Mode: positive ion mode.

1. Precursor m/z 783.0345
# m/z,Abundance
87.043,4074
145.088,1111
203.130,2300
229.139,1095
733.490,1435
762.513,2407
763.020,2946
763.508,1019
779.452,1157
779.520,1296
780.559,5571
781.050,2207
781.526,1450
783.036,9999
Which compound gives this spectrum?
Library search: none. No formula scored well. Small ions: 87.043 C4H7O2+. RT = 8.9 min

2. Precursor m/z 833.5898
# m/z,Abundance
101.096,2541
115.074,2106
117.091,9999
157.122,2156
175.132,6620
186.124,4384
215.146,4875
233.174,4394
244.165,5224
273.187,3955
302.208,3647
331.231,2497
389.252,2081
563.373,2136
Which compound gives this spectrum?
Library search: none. No formula scored well. Small ions: 157.122 C9H17O2+, 117.091 C6H13O2+. RT = 8.9 min

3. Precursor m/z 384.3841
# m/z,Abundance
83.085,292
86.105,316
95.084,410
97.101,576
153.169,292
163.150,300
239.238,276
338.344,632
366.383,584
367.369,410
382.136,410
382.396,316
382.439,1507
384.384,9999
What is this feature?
Tentative composition C24H50NO2+. RT = 8.9 min

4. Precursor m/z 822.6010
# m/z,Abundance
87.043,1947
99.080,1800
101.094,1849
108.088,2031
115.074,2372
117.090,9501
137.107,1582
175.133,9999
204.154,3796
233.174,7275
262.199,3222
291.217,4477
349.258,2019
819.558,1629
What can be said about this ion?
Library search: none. No formula scored well. Small ions: 137.107 C8H13N2+, 99.080 C6H11O+. RT = 8.9 min

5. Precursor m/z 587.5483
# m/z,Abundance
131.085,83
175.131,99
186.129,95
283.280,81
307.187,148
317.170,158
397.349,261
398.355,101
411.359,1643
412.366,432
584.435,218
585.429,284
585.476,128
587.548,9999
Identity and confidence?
Tentative composition C36H72N2NaO2+. Another ion of the same compound would help confirm this. RT = 9.0 min

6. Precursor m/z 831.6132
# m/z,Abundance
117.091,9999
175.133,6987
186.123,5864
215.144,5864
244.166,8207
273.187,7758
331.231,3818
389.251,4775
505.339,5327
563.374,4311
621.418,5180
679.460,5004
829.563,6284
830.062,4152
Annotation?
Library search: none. No formula scored well. RT = 9.0 min

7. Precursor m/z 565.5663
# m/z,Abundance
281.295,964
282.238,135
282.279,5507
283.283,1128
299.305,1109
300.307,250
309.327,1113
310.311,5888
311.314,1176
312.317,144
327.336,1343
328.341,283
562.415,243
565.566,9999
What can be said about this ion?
[M+H]+ of C36H72N2O2; probably N-[2-(hexadecanoylamino)ethyl]octadecanamide, CCCCCCCCCCCCCCCCCC(=O)NCCNC(=O)CCCCCCCCCCCCCCC or a near isomer. RT = 9.0 min.
Annotated peaks: 281.295: C18H37N2+ | 282.279: C18H36NO+ | 299.305: C18H39N2O+ | 309.327: C20H41N2+ | 310.311: C20H40NO+ | 327.336: C20H43N2O+ | 565.566: C36H73N2O2+ (precursor)
Structure candidates for C36H72N2O2 [M+H]+, most likely first: N-[2-(hexadecanoylamino)ethyl]octadecanamide, CCCCCCCCCCCCCCCCCC(=O)NCCNC(=O)CCCCCCCCCCCCCCC (73%) | something else (27%)

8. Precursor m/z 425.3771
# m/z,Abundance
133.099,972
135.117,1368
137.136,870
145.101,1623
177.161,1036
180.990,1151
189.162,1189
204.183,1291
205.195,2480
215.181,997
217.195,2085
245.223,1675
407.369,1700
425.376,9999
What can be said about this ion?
Ion formula C30H49O+; adduct and structure open. RT = 9.0 min

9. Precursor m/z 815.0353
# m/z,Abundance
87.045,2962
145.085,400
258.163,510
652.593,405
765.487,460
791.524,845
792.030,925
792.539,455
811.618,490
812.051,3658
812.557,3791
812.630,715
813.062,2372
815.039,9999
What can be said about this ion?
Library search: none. No formula scored well. Small ions: 87.045 C4H7O2+. RT = 9.0 min

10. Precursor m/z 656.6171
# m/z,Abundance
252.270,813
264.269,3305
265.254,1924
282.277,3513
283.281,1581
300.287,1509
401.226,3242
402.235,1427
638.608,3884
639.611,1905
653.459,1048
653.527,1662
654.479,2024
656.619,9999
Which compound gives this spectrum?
Ion C40H82NO5+, likely [M+H]+ of C40H81NO5; structure open. RT = 9.0 min

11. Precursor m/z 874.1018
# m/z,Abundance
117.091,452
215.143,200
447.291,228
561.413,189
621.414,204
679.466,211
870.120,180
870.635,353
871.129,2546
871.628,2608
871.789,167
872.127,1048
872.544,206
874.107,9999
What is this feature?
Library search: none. No formula scored well. Small ions: 117.091 C6H13O2+. RT = 9.1 min

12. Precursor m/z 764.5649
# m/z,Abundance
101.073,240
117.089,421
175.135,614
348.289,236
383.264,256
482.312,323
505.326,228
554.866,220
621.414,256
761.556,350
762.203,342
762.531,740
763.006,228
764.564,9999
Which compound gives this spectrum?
Tentative composition C42H79NNaO9+. Another ion of the same compound would help confirm this. RT = 9.1 min

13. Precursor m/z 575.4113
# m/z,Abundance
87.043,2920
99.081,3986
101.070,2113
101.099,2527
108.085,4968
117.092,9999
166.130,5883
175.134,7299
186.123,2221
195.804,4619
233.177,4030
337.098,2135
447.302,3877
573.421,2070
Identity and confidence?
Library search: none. No formula scored well. Small ions: 101.070 C4H9N2O+, 87.043 C4H7O2+. RT = 9.1 min

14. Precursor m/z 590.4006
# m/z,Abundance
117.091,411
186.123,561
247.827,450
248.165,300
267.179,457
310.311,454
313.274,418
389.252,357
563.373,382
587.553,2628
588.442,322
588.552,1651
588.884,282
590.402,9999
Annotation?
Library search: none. No formula scored well. Small ions: 117.091 C6H13O2+. RT = 9.1 min

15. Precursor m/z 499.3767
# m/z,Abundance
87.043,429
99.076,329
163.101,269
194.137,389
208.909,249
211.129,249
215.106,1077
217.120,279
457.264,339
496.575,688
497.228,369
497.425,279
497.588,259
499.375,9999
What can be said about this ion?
Tentative composition C30H52NaO4+. This scan alone may not settle the call. RT = 9.1 min

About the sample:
Organism or sample type: Homo sapiens
Instrument: maXis
Preparation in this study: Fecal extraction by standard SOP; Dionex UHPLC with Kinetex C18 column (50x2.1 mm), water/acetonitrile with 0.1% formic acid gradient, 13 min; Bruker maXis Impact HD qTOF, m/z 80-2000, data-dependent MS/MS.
Run details: material: feces
Study: Danone fermentation study
Tags: fecal, fermentation, fermented foods
